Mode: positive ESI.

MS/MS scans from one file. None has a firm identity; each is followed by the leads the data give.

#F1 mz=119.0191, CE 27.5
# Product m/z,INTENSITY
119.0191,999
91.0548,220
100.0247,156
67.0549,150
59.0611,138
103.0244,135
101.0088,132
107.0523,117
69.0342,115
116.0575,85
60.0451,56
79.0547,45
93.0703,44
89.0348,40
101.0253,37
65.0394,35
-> Neutral losses: H2O to 101.0088.

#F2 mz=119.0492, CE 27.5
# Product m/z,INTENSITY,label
91.0547,999,C7H7+ (CO lost)
119.0492,301,C8H7O+ (precursor)
65.0393,217,C5H5+ (C3H2O lost)
103.0546,52,
59.0611,48,
92.0581,28,
60.0452,14,
66.0425,10,
93.0702,10,
-> Ion formula C8H7O+; adduct and structure open. Confidence 1.00.
Ranked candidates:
- Phenylacetic acid, O=C(O)Cc1ccccc1 as [M+H-H2O]+: 0.30
- 4-ethenylidenecyclohexa-2,5-dien-1-one, C=C=C1C=CC(=O)C=C1 as [M+H]+: 0.04
- other: 0.66

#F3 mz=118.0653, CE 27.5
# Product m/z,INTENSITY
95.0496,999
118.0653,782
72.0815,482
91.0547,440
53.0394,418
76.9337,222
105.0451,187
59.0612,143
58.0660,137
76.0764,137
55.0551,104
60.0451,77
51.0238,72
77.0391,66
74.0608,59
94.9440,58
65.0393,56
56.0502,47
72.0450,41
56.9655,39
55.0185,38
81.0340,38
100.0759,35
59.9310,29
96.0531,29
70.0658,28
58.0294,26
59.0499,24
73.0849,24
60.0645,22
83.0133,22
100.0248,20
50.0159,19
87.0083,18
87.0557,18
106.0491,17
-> Tentative composition C8H8N+. The call may need more than this one scan. Some main peaks are unassigned, so the spectrum may be mixed.

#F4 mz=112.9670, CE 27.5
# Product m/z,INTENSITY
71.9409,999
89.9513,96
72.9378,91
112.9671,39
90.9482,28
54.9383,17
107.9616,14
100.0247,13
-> Reads as inorganic or metal-containing ion. Confidence 0.80.

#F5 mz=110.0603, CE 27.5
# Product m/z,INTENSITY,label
110.0604,999,C6H8NO+ (precursor)
80.0501,106,C5H6N+ (CH2O lost)
93.0578,82,C6H7N+•
82.0658,32,C5H8N+ (CO lost)
92.0499,32,C6H6N+ (H2O lost)
56.9656,31,
65.0394,20,C5H5+ (CH3NO lost)
70.0659,17,
55.0551,15,C4H7+ (C2HNO lost)
83.0610,12,
83.0498,9,C5H7O+ (HCN lost)
67.0424,8,
68.9530,8,
94.0657,8,
68.0502,7,C4H6N+ (C2H2O lost)
82.0373,7,
82.0531,7,
54.0427,6,
67.0549,6,C5H7+ (HNCO lost)
71.0737,6,
81.0339,6,C5H5O+ (CH3N lost)
96.0687,6,
56.0503,5,C3H6N+ (C3H2O lost)
98.9756,5,
-> C6H8NO+; most likely C6H7NO as [M+H]+. No structure assigned. Confidence 0.76.
Ranked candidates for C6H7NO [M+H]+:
- 3-pyridinemethanol, OCc1cccnc1: 0.24
- 4H-azepin-4-ol, OC1C=CC=NC=C1: 0.05
- other: 0.71

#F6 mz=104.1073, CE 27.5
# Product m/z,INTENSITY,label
104.1073,999,C5H14NO+ (precursor)
60.0816,603,C3H10N+ protonated trimethylamine
58.0659,68,C3H8N+ dimethyliminium
59.0738,18,
79.0550,8,
-> Likely Choline, C[N+](C)(C)CCO (C5H14NO, [M]+). Likely class: Organonitrogen compounds. Confidence 0.80.
Ranked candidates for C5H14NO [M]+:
- Choline, C[N+](C)(C)CCO: 0.80
- other: 0.20

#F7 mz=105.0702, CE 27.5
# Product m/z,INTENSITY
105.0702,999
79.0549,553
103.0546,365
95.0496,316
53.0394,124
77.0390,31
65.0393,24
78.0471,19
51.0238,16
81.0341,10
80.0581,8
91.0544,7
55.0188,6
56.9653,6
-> Ion formula C8H9+; adduct and structure open.

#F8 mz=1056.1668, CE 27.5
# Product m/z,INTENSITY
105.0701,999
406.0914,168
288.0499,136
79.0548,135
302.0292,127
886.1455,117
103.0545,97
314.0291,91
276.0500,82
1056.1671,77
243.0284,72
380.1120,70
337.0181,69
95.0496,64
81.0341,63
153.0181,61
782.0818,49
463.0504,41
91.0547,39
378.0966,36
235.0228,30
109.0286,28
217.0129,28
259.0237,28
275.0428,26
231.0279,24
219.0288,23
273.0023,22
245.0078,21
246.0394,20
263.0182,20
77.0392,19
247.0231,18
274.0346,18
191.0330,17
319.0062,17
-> By mass alone: 105.0701 C8H9+, 103.0545 C8H7+, 95.0496 C6H7O+.

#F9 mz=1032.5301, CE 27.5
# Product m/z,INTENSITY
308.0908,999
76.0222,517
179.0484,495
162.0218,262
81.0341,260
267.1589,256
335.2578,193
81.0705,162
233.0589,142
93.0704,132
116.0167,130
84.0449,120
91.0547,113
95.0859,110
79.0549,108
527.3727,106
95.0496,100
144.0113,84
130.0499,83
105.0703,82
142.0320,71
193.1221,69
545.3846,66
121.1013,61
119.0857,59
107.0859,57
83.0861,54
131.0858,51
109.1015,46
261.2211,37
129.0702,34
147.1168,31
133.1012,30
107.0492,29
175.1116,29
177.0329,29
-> By mass alone: 131.0858 C10H11+, 130.0499 C5H8NO3+, 121.1013 C9H13+, 119.0857 C9H11+, 107.0859 C8H11+, 105.0703 C8H9+, 95.0859 C7H11+, 95.0496 C6H7O+, 93.0704 C7H9+, 91.0547 C7H7+, 84.0449 C4H6NO+.

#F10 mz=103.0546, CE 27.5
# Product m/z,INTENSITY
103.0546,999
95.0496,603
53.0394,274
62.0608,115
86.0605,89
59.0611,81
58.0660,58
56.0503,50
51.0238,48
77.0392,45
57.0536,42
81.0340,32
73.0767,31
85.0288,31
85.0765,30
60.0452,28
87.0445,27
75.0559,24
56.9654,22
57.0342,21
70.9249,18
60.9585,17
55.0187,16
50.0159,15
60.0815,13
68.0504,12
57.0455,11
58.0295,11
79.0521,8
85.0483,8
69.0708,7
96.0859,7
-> Tentative composition C8H7+. The call may need more than this one scan.

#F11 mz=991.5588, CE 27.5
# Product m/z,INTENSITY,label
991.5588,999,C51H84NaO17+ (precursor)
697.3394,83,C33H54NaO14+
535.2865,57,
405.1360,56,C15H26NaO11+
85.0292,41,C4H5O2+
97.0287,38,C5H5O2+
347.0944,27,C12H20NaO10+
91.0547,24,C7H7+
195.0033,21,
73.0293,20,C3H5O2+
105.0705,19,C8H9+
79.0550,18,C6H7+
81.0706,18,C6H9+
119.0861,18,C9H11+
69.0343,17,C4H5O+
243.0846,17,C9H16NaO6+
507.2718,17,C29H40NaO6+
91.0397,15,C3H7O3+
93.0705,15,C7H9+
769.3594,14,C36H58NaO16+
127.0391,13,C6H7O3+
185.0423,13,C6H10NaO5+
107.0861,10,C8H11+
121.1020,10,C9H13+
363.0898,10,C12H20NaO11+
465.2078,10,
627.2610,9,C28H44NaO14+
95.0860,8,C7H11+
101.0242,8,C4H5O3+
201.0365,8,C6H10NaO6+
365.1075,8,C14H21O11+
463.1448,8,
829.5010,8,
71.0135,7,C3H3O2+
81.0344,7,C5H5O+
83.0864,7,C6H11+
-> Tentative composition C51H84NaO17+. Confidence 0.56.

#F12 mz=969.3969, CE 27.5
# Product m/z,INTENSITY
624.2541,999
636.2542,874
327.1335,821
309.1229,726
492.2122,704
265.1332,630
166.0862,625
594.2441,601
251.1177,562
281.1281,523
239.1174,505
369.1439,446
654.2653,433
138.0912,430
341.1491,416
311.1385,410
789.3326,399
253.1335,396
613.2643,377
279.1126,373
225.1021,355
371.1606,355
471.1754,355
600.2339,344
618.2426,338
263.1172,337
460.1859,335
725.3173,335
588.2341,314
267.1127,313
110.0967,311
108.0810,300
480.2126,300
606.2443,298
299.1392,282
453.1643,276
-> Neutral losses: C6H12O6 to 789.3326. By mass alone: 138.0912 C8H12NO+, 110.0967 C7H12N+, 108.0810 C7H10N+.

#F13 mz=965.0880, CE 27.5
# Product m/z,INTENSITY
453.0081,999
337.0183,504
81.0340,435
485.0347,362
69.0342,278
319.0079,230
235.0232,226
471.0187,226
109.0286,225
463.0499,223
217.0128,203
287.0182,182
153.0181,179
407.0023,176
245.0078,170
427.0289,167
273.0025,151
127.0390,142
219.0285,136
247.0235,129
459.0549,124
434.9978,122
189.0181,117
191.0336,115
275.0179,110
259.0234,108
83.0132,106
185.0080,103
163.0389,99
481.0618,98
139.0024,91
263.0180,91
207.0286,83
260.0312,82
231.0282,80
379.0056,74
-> By mass alone: 127.0390 C6H7O3+, 109.0286 C6H5O2+, 83.0132 C4H3O2+, 81.0340 C5H5O+.

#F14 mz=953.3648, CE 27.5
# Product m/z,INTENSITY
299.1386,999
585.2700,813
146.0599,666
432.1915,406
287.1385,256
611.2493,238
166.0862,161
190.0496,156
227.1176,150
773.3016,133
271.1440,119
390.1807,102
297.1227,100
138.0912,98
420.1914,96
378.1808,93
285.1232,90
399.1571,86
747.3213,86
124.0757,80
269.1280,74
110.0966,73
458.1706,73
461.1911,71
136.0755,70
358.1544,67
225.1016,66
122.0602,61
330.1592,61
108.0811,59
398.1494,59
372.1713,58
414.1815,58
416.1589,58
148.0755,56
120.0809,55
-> Neutral losses: C6H12O6 to 773.3016. By mass alone: 138.0912 C8H12NO+, 136.0755 C8H10NO+, 124.0757 C7H10NO+, 122.0602 C7H8NO+, 120.0809 C8H10N+, 110.0966 C7H12N+, 108.0811 C7H10N+.

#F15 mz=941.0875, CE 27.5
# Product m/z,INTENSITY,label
277.0338,999,C13H9O7+
303.0128,803,
221.0077,615,
193.0130,408,C9H5O5+
259.0234,359,C13H7O6+
81.0340,307,C5H5O+
231.0284,240,C12H7O5+
109.0286,236,C6H5O2+
477.0294,179,C20H13O14+
275.0181,178,C13H7O7+
247.0234,147,C12H7O6+
165.0181,125,C8H5O4+
69.0342,85,C4H5O+
257.0074,79,
219.0286,68,C11H7O5+
203.0335,65,C11H7O4+
229.0128,61,
285.0026,61,
621.0721,57,C26H21O18+
127.0390,55,C6H7O3+
201.0180,55,
187.0388,54,C11H7O3+
239.0179,53,C10H7O7+
95.0131,52,C5H3O2+
321.0235,48,C14H9O9+
215.0334,47,C12H7O4+
167.0338,46,C8H7O4+
459.0185,45,C20H11O13+
121.0285,44,C7H5O2+
276.0255,40,
149.0233,39,
137.0231,38,
191.0339,38,
449.0338,38,
941.0851,38,C40H29O27+ (precursor)
213.0181,37,
-> C40H29O27+; most likely C40H28O27 as [M+H]+. No structure assigned. Confidence 0.77.

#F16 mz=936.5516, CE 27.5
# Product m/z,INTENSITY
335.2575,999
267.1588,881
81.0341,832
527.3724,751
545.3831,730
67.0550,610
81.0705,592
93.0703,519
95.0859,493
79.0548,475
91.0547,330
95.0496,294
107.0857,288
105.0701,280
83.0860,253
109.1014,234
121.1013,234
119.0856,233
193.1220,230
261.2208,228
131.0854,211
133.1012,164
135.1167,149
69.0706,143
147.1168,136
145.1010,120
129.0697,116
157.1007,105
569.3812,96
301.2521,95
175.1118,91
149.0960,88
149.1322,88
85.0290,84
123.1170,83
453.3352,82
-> By mass alone: 157.1007 C12H13+, 149.1322 C11H17+, 149.0960 C10H13O+, 147.1168 C11H15+, 145.1010 C11H13+, 135.1167 C10H15+, 133.1012 C10H13+, 131.0854 C10H11+, 129.0697 C10H9+, 123.1170 C9H15+, 121.1013 C9H13+, 119.0856 C9H11+, 109.1014 C8H13+, 107.0857 C8H11+, 105.0701 C8H9+, 95.0859 C7H11+, 95.0496 C6H7O+, 93.0703 C7H9+, 91.0547 C7H7+, 83.0860 C6H11+. Possible markers: 91.0547 (benzyl or tropylium).
